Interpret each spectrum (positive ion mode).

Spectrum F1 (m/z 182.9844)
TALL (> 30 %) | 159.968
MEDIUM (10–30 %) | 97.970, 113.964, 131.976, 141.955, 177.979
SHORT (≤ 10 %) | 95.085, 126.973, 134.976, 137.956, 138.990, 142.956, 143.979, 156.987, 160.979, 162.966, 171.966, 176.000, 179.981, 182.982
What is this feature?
Likely inorganic or metal-containing ion. Retention 6.6 min.

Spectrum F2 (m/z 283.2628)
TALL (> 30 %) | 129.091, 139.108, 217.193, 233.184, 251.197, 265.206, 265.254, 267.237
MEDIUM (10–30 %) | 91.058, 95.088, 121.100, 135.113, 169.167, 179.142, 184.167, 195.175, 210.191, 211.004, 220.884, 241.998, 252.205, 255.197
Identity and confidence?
Ion formula C18H35O2+; adduct and structure open. Much of the strong signal is not assigned to this ion. Retention 6.6 min.

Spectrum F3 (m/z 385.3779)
TALL (> 30 %) | 324.324 [C21H42NO+ (C2H7NO lost)], 385.375 [C23H49N2O2+ (precursor)]
MEDIUM (10–30 %) | 325.326
SHORT (≤ 10 %) | 326.340
Which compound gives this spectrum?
C23H49N2O2+; most likely C23H48N2O2 as [M+H]+. No structure assigned. Retention 6.6 min.
Possible structures for C23H48N2O2 [M+H]+ (probability): N,N-dimethyl-3-(octadecanoylamino)propan-1-amine oxide, CCCCCCCCCCCCCCCCCC(=O)NCCC[N+](C)(C)[O-] 49% | not listed 51%

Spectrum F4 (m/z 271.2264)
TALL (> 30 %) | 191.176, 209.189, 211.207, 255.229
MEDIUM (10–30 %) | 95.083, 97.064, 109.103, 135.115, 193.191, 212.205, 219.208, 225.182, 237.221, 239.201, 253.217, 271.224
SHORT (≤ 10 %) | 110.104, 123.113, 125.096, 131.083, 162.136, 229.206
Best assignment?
Ion formula C16H31O3+; adduct and structure open. Retention 6.6 min.

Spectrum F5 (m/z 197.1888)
TALL (> 30 %) | 95.086 [C7H11+ (C6H14O lost)], 109.102 [C8H13+ (C5H12O lost)], 113.961, 197.188 [C13H25O+ (precursor)]
MEDIUM (10–30 %) | 81.065, 86.104, 97.104, 123.117 [C9H15+ (C4H10O lost)], 125.133 [C9H17+ (C4H8O lost)], 131.970, 137.128, 154.985, 179.181
SHORT (≤ 10 %) | 99.113, 111.967, 133.082, 163.154, 171.118, 172.974, 181.118, 190.977
Which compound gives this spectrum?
C13H25O+; most likely C13H26O2 as [M+H-H2O]+. No structure assigned. A better scan would help confirm this. Retention 6.7 min.
Possible structures for C13H26O2 [M+H-H2O]+ (probability): Tridecanoic acid, CCCCCCCCCCCCC(=O)O 26% | not listed 74%

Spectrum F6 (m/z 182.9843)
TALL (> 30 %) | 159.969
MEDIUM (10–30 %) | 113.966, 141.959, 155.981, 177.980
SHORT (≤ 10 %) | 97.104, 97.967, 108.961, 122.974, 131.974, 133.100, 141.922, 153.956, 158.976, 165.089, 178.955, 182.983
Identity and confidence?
Likely inorganic or metal-containing ion. Retention 6.7 min.

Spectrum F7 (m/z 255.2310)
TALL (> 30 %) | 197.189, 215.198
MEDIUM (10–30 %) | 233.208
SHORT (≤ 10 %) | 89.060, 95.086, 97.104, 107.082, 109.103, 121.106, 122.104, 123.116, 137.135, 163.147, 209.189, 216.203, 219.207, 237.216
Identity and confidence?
Ion formula C16H31O2+; adduct and structure open. A better scan would help confirm this. Much of the strong signal is not assigned to this ion. Retention 6.7 min.

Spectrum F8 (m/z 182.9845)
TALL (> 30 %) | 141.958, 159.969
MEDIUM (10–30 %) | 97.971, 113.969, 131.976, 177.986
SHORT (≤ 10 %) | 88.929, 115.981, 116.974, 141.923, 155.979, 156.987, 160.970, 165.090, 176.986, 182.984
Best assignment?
Likely inorganic or metal-containing ion. Retention 6.7 min.

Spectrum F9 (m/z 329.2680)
TALL (> 30 %) | 219.211 [C16H27+ (C3H10O4 lost)], 237.221 [C16H29O+ (C3H8O3 lost)], 311.257 [C19H35O3+ (H2O lost)]
MEDIUM (10–30 %) | 121.101 [C9H13+], 238.223, 255.232 [C16H31O2+ (C3H6O2 lost)], 329.268 [C19H37O4+ (precursor)]
SHORT (≤ 10 %) | 93.069, 95.085, 97.102, 107.085, 109.101 [C8H13+], 111.081, 123.116 [C9H15+], 135.117 [C10H15+ (C9H22O4 lost)], 137.133 [C10H17+ (C9H20O4 lost)], 149.134 [C11H17+ (C8H20O4 lost)], 163.149, 167.146, 220.214, 256.234, 312.261
Which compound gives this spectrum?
Likely the lipid MG 16:1 (C19H36O4, [M+H]+). Retention 6.7 min.

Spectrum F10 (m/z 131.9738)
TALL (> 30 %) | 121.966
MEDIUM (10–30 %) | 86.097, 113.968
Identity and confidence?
Reads as iron adduct ion (FeC2H6NO2+). A better scan would help confirm this. Retention 6.7 min.

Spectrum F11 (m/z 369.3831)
TALL (> 30 %) | 324.325 [C21H42NO+ (C2H7N lost)], 369.383 [C23H49N2O+ (precursor)]
MEDIUM (10–30 %) | 325.327
Which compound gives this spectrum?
Likely Stearamidopropyl dimethylamine, CCCCCCCCCCCCCCCCCC(=O)NCCCN(C)C or a close isomer (C23H48N2O, [M+H]+). Likely class: Fatty Acyls. Retention 6.7 min.
Possible structures for C23H48N2O [M+H]+ (probability): Stearamidopropyl dimethylamine, CCCCCCCCCCCCCCCCCC(=O)NCCCN(C)C 80% | not listed 20%

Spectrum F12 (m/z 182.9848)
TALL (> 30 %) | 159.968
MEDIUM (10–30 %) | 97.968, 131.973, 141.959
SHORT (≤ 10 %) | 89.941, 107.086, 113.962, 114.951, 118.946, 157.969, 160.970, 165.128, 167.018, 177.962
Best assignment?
Likely inorganic or metal-containing ion. Retention 6.8 min.

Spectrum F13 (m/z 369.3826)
TALL (> 30 %) | 324.325 [C21H42NO+ (C2H7N lost)], 369.382 [C23H49N2O+ (precursor)]
MEDIUM (10–30 %) | 325.327
SHORT (≤ 10 %) | 308.132, 326.329, 367.283
Best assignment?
Likely Stearamidopropyl dimethylamine, CCCCCCCCCCCCCCCCCC(=O)NCCCN(C)C or a close isomer (C23H48N2O, [M+H]+). Retention 6.8 min.
Possible structures for C23H48N2O [M+H]+ (probability): Stearamidopropyl dimethylamine, CCCCCCCCCCCCCCCCCC(=O)NCCCN(C)C 80% | not listed 20%

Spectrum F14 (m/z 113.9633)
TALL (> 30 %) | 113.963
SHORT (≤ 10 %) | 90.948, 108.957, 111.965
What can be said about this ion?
Reads as iron adduct ion (FeC2H4NO+). A better scan would help confirm this. Retention 6.8 min.

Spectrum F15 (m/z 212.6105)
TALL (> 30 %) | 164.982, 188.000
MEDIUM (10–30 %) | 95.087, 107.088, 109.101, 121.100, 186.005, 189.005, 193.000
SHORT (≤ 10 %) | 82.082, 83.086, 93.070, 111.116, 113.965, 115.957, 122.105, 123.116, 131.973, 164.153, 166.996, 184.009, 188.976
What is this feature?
Unassigned. Retention 6.8 min.

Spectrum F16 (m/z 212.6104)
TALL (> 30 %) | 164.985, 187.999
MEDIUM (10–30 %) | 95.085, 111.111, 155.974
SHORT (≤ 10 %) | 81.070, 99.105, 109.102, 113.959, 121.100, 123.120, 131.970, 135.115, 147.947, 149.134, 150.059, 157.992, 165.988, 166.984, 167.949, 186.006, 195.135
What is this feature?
Unassigned. Retention 6.8 min.

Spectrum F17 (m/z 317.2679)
TALL (> 30 %) | 111.116 [C8H15+], 225.223 [C15H29O+ (C3H8O3 lost)], 299.257 [C18H35O3+ (H2O lost)]
MEDIUM (10–30 %) | 95.086 [C7H11+], 109.105, 149.059, 207.211 [C15H27+ (C3H10O4 lost)], 300.258, 315.135
SHORT (≤ 10 %) | 97.063, 123.114, 137.132 [C10H17+ (C8H20O4 lost)], 164.869, 187.038, 239.238 [C16H31O+ (C2H6O3 lost)], 243.231 [C15H31O2+ (C3H6O2 lost)], 244.227, 269.133, 281.251, 301.365, 315.268, 317.264 [C18H37O4+ (precursor)]
What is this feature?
Likely the lipid MG 15:0 (C18H36O4, [M+H]+). Retention 6.8 min.

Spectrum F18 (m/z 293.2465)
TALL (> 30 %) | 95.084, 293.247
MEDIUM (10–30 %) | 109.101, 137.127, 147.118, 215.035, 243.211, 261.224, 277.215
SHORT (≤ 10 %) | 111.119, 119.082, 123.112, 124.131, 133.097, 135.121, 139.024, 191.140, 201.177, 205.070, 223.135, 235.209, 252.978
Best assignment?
Ion formula C19H33O2+; adduct and structure open. Retention 6.8 min.

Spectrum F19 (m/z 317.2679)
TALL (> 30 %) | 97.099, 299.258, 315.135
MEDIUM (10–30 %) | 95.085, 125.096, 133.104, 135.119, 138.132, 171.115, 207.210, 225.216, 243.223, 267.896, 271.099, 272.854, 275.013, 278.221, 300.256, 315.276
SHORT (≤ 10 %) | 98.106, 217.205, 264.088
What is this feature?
C18H37O4+; most likely C18H36O4 as [M+H]+. No structure assigned. Much of the strong signal is not assigned to this ion. Retention 6.8 min.

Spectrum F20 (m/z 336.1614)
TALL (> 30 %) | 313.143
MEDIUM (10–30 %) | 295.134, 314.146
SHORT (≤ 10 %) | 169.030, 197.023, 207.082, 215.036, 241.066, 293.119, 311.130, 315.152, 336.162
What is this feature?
Likely metal adduct ion. Retention 6.9 min.

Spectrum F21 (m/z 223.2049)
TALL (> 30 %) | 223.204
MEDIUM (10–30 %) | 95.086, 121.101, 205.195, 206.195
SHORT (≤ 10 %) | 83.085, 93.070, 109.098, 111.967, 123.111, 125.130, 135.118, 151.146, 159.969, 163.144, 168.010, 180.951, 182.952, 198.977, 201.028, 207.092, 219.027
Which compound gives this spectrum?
[M+H]+ of C15H26O; best candidate, uncertain: Bisabolol, CC(C)=CCCC(C)(O)C1CC=C(C)CC1. Retention 6.9 min.

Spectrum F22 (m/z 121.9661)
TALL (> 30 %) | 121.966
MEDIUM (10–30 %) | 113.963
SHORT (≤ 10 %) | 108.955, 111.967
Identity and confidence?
Likely inorganic or metal-containing ion. Retention 6.9 min.

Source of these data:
Organism or sample type: Homo sapiens
Instrument: maXis
Preparation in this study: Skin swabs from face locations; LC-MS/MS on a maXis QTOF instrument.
This injection: material: facial skin swab; time: day 14, 88 hours after use; treatment: Colgate facial cleanser
Data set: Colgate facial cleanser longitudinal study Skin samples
